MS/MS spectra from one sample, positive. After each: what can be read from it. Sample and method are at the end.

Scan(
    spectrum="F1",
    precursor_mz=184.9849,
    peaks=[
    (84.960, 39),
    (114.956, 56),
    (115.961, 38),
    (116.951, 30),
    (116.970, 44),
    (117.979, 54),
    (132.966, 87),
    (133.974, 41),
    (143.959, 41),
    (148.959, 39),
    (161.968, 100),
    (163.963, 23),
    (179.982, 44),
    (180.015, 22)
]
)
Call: Reads as inorganic or metal-containing ion. It comes off at 10.1 min.

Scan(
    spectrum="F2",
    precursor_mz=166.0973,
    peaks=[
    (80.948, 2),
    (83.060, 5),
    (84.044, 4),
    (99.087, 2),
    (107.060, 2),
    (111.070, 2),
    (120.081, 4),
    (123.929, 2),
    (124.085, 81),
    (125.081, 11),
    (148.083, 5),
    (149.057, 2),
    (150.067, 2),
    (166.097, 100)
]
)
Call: Likely formula C8H11N3O ([M+H]+, ion C8H12N3O+). It comes off at 9.8 min.
Peak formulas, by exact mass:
  166.097 precursor
  124.085 C6H10N3+ loss of C2H2O
  84.044 C4H6NO+ loss of C4H6N2
  83.060 C4H7N2+ loss of C4H5NO
Structure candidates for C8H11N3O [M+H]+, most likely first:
  N-(2,5-dimethylpyrimidin-4-yl)acetamide, CC(=O)Nc1nc(C)ncc1C (in silico), p=0.09
  CC(=O)Nc1cnc(C)nc1C (in silico), p=0.04
  CC(=O)Nc1nc(C)cnc1C (in silico), p=0.04
  none of these, p=0.83

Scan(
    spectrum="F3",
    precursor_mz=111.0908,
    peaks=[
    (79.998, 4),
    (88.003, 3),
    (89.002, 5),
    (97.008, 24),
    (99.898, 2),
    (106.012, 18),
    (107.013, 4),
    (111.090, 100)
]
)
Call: Tentative composition C6H11N2+. It comes off at 9.6 min.

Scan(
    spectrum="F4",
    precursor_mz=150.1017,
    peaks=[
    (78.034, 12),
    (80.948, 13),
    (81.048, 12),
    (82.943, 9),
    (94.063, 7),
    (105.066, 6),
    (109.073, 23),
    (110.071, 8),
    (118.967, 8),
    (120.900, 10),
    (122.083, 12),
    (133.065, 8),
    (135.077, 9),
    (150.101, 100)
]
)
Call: Tentative composition C8H12N3+. A better scan would help confirm this. It comes off at 9.8 min.

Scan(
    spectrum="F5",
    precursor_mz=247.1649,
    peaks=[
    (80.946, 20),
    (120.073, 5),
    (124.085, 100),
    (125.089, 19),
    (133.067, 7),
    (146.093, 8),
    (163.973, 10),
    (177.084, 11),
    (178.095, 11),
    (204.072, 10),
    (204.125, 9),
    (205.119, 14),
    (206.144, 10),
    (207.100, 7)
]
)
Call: Ion formula C12H19N6+; adduct and structure open. A better scan would help confirm this. It comes off at 9.8 min.
Peak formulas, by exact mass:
  205.119 C9H13N6+ loss of C3H6
  204.125 C10H14N5+ loss of C2H5N
  124.085 C6H10N3+ loss of C6H9N3

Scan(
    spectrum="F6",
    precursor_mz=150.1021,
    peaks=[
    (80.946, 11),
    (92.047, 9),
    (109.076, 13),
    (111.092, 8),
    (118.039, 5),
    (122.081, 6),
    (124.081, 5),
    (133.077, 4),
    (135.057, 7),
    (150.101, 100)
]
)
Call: Tentative composition C8H12N3+. It comes off at 9.6 min.

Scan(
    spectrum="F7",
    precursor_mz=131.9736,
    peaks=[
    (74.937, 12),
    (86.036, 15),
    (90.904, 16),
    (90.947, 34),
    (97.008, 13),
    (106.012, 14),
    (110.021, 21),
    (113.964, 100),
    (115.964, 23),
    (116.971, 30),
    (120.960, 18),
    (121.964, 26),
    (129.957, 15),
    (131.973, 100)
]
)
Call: Reads as inorganic or metal-containing ion. A better scan would help confirm this. It comes off at 10.1 min.

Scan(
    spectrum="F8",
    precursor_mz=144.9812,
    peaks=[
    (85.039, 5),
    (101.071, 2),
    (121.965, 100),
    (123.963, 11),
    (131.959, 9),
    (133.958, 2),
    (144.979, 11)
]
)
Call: Reads as inorganic or metal-containing ion. It comes off at 10.0 min.

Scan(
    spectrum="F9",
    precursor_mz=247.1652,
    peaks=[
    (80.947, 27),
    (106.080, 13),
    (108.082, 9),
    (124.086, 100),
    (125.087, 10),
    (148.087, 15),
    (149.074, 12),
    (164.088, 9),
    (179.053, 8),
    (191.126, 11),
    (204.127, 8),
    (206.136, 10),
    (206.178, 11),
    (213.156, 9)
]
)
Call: Ion formula C12H19N6+; adduct and structure open. A better scan would help confirm this. It comes off at 9.8 min.
Peak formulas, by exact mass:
  148.087 C8H10N3+ loss of C4H9N3
  124.086 C6H10N3+ loss of C6H9N3
  108.082 C7H10N+ loss of C5H9N5

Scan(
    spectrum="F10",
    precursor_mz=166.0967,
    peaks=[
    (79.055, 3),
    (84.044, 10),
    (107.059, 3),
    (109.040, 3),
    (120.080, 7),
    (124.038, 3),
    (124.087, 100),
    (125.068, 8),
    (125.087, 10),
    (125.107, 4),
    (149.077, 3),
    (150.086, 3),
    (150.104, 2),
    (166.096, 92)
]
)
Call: Likely formula C8H11N3O ([M+H]+, ion C8H12N3O+). It comes off at 9.8 min.
Peak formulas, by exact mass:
  166.096 precursor
  124.087 C6H10N3+ loss of C2H2O
  84.044 C4H6NO+ loss of C4H6N2
Structure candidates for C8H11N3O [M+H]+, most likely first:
  N-(2,5-dimethylpyrimidin-4-yl)acetamide, CC(=O)Nc1nc(C)ncc1C (in silico), p=0.09
  CC(=O)Nc1cnc(C)nc1C (in silico), p=0.04
  CC(=O)Nc1nc(C)cnc1C (in silico), p=0.04
  none of these, p=0.83

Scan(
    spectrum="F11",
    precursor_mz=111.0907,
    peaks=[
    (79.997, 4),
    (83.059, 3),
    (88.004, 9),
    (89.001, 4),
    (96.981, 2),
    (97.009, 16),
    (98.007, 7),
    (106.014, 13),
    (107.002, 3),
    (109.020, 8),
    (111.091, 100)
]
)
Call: Tentative composition C6H11N2+. A better scan would help confirm this. It comes off at 9.5 min.

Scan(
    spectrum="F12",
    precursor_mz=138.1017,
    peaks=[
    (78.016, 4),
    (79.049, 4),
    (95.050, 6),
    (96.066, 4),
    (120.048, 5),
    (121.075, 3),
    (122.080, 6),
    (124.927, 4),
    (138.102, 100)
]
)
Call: Tentative composition C7H12N3+. It comes off at 10.0 min.

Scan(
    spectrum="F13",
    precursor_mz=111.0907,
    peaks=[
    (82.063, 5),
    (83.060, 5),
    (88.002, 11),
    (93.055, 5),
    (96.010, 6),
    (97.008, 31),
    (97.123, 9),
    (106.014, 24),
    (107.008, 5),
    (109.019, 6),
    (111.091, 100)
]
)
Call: Tentative composition C6H11N2+. A better scan would help confirm this. It comes off at 9.6 min.

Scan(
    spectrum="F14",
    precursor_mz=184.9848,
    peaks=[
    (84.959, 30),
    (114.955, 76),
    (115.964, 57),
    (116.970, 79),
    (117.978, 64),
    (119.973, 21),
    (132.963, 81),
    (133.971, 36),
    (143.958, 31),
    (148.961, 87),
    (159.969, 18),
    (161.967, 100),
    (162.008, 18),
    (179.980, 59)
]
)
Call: Reads as inorganic or metal-containing ion. It comes off at 10.1 min.

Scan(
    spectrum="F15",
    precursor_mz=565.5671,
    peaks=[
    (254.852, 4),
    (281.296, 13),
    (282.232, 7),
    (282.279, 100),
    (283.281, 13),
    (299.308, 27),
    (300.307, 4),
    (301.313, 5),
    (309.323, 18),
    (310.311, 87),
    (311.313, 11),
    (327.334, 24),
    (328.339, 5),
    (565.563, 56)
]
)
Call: [M+H]+ of C36H72N2O2; probably N-[2-(hexadecanoylamino)ethyl]octadecanamide, CCCCCCCCCCCCCCCCCC(=O)NCCNC(=O)CCCCCCCCCCCCCCC or a near isomer. It comes off at 9.6 min.
Peak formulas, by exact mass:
  565.563 precursor
  327.334 C20H43N2O+
  310.311 C20H40NO+
  309.323 C20H41N2+
  299.308 C18H39N2O+
  282.279 C18H36NO+
  281.296 C18H37N2+
Structure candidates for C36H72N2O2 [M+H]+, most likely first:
  N-[2-(hexadecanoylamino)ethyl]octadecanamide, CCCCCCCCCCCCCCCCCC(=O)NCCNC(=O)CCCCCCCCCCCCCCC, p=0.72
  none of these, p=0.28

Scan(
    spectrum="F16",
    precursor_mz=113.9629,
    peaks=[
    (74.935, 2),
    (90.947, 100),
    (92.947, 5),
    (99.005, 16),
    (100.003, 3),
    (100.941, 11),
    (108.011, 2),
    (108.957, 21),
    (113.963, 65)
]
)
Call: Reads as inorganic or metal-containing ion. It comes off at 10.1 min.

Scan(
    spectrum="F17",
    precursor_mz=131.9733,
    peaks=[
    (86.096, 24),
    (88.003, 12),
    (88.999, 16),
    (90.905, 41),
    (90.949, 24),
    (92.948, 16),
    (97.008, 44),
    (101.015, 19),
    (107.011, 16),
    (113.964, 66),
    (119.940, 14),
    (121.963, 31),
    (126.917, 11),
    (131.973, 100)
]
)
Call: Reads as inorganic or metal-containing ion. A better scan would help confirm this. It comes off at 10.1 min.

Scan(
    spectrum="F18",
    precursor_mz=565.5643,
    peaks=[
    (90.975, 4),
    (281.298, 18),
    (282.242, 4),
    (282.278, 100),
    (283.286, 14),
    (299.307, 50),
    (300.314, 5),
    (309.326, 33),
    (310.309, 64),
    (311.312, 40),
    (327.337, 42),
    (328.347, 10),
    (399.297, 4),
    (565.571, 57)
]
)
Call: [M+H]+ of C36H72N2O2; probably N-[2-(hexadecanoylamino)ethyl]octadecanamide, CCCCCCCCCCCCCCCCCC(=O)NCCNC(=O)CCCCCCCCCCCCCCC or a near isomer. It comes off at 9.6 min.
Peak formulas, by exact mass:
  565.571 precursor
  327.337 C20H43N2O+
  310.309 C20H40NO+
  309.326 C20H41N2+
  299.307 C18H39N2O+
  282.278 C18H36NO+
  282.242 C17H32NO2+
Structure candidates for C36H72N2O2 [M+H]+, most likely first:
  N-[2-(hexadecanoylamino)ethyl]octadecanamide, CCCCCCCCCCCCCCCCCC(=O)NCCNC(=O)CCCCCCCCCCCCCCC, p=0.71
  none of these, p=0.29

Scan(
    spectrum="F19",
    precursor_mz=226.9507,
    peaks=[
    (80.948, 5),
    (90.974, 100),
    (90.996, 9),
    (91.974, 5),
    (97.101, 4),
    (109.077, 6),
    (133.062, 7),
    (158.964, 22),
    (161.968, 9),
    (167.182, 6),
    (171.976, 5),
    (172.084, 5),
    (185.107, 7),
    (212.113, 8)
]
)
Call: Likely salt cluster ion: C3H3O6Na4+. A better scan would help confirm this. It comes off at 10.0 min.

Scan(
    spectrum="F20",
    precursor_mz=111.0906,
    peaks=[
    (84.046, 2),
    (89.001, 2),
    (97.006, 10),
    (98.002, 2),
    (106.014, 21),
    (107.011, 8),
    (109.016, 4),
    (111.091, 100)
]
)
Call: Tentative composition C6H11N2+. It comes off at 9.6 min.

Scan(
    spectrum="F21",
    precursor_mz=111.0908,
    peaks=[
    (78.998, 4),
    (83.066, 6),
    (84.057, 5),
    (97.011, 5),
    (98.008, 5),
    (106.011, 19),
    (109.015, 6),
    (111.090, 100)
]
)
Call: Tentative composition C6H11N2+. A better scan would help confirm this. It comes off at 9.5 min.

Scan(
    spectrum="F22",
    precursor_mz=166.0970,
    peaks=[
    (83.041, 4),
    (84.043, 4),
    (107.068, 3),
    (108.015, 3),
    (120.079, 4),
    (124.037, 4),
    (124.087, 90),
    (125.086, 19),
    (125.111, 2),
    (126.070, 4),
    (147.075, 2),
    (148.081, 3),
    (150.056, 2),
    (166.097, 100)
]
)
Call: Likely formula C8H11N3O ([M+H]+, ion C8H12N3O+). A better scan would help confirm this. It comes off at 9.8 min.
Peak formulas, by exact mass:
  166.097 precursor
  124.087 C6H10N3+ loss of C2H2O
  84.043 C4H6NO+ loss of C4H6N2
Structure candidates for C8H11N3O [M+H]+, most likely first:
  N-(2,5-dimethylpyrimidin-4-yl)acetamide, CC(=O)Nc1nc(C)ncc1C (in silico), p=0.08
  CC(=O)Nc1cnc(C)nc1C (in silico), p=0.04
  CC(=O)Nc1nc(C)cnc1C (in silico), p=0.03
  none of these, p=0.85

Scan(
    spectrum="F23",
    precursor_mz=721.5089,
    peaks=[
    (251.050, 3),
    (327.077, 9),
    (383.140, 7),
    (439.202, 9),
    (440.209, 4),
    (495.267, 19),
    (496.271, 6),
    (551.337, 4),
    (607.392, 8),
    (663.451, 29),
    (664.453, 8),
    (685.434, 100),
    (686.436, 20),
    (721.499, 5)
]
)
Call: Tentative composition C44H70N2O4P+. Another ion of the same compound would help confirm this. Some main peaks are unassigned, so the spectrum may be mixed. It comes off at 9.9 min.

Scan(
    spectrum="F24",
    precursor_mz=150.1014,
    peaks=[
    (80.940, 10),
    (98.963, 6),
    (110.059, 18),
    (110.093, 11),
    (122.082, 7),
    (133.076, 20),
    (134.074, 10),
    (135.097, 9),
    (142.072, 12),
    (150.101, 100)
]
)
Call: Tentative composition C8H12N3+. A better scan would help confirm this. It comes off at 9.5 min.

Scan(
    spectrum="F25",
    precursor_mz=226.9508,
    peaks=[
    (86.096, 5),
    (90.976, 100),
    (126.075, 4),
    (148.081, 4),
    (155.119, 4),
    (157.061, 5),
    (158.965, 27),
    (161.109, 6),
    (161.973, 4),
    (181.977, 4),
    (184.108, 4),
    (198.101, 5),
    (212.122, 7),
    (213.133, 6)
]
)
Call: Likely salt cluster ion: C3H3O6Na4+. A better scan would help confirm this. It comes off at 10.0 min.

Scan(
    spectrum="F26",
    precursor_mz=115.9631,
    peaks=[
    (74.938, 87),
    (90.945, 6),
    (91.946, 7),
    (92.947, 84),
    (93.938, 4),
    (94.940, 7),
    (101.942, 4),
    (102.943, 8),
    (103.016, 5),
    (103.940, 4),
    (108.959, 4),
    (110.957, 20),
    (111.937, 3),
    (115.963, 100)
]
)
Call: Reads as inorganic or metal-containing ion. It comes off at 10.1 min.

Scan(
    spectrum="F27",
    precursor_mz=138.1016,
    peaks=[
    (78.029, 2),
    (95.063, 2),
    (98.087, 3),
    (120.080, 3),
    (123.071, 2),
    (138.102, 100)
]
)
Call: Ion formula C7H12N3+; adduct and structure open. A better scan would help confirm this. It comes off at 9.9 min.

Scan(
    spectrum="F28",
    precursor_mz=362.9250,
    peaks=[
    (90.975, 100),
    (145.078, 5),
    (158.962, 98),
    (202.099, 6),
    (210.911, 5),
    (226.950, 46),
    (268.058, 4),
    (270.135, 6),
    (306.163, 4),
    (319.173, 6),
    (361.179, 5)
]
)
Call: Reads as inorganic or metal-containing ion. It comes off at 10.0 min.

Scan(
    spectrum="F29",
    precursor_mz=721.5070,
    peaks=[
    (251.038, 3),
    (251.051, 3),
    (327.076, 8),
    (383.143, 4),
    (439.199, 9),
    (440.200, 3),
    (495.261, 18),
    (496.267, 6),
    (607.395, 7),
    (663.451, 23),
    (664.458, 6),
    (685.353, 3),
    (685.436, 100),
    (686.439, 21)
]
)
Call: Tentative composition C44H70N2O4P+. Another ion of the same compound would help confirm this. Some main peaks are unassigned, so the spectrum may be mixed. It comes off at 9.9 min.

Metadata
Organism listed for the study: Escherichia coli
Instrument: maXis 4G
Run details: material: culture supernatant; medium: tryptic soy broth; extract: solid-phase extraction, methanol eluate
Dataset: AMG Bloom Attack
Tags: bacteria, cultures, bloom
